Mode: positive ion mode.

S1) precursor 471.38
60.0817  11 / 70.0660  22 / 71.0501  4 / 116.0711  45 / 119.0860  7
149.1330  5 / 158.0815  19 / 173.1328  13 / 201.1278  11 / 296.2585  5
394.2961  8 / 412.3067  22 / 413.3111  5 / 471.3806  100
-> Small ions: 119.0860 C9H11+, 116.0711 C5H10NO2+, 71.0501 C4H7O+, 70.0660 C4H8N+, 60.0817 C3H10N+. tR 1993 s.

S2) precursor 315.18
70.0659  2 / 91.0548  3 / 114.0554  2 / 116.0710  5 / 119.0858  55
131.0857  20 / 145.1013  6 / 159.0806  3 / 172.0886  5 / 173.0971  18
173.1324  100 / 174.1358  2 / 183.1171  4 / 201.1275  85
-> Small ions: 119.0858 C9H11+. tR 1993 s.

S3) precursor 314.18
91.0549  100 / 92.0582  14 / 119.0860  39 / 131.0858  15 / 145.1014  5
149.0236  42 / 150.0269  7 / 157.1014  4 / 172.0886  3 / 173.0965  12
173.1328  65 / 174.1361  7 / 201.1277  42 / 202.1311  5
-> Small ions: 119.0860 C9H11+, 91.0549 C7H7+. tR 1993 s.

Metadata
Organism or sample type: Aspergillus aculeatus
Mass spectrometer: Q Exactive
Title: FAC-MS A terreus
Keywords: FAC-MS
